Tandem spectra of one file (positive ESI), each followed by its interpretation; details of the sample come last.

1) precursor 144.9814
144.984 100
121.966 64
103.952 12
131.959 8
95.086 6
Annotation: Reads as inorganic or metal-containing ion. Estimated probability 0.80. Observed at 9.6 min.

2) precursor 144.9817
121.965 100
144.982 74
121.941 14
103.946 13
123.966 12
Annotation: Composition C5H2N2NaS+; not identified further. This scan alone may not settle the call. Some main peaks are unassigned, so the spectrum may be mixed. Observed at 9.7 min.

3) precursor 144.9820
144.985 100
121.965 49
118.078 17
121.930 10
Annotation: Tentative composition C5H2N2NaS+. This scan alone may not settle the call. Observed at 9.7 min.

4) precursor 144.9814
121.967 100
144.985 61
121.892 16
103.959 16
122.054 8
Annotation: Tentative composition C5H2N2NaS+. This scan alone may not settle the call. Some main peaks are unassigned, so the spectrum may be mixed. Observed at 9.6 min.

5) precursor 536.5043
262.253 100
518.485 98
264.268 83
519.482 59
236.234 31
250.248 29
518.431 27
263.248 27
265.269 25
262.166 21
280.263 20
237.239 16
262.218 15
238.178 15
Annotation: Tentative composition C34H66NO3+. Some main peaks are unassigned, so the spectrum may be mixed. Observed at 9.4 min.

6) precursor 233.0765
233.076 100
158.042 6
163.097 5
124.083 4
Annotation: Composition C11H14NaO4+; not identified further. Another ion of the same compound would help confirm this. Observed at 9.4 min.

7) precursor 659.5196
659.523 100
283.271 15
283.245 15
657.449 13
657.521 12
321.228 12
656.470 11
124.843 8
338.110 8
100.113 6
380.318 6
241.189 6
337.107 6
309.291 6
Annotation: Composition C39H72NaO6+; not identified further. This scan alone may not settle the call. Observed at 9.5 min.

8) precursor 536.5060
262.252 100 C18H32N+
518.458 43
518.497 43 C34H64NO2+
519.493 30
263.254 27
264.261 21
500.466 20
280.261 20 C18H34NO+
279.219 17
519.445 11
282.277 10 C18H36NO+
250.138 9
337.095 9
224.251 8
Annotation: Likely the lipid Cer 34:2;O2 (C34H65NO3, [M+H]+). Estimated probability 0.75. Observed at 9.4 min.

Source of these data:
Species: Homo sapiens
Acquired on: maXis
Preparation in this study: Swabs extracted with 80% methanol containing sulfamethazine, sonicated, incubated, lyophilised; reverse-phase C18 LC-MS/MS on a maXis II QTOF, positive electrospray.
This injection: treatment: decomposition of donor body outdoors; extract: 80% methanol; clinical group: deceased; method: reverse phase C18, positive ESI, maXis II; material: skin swab
Study: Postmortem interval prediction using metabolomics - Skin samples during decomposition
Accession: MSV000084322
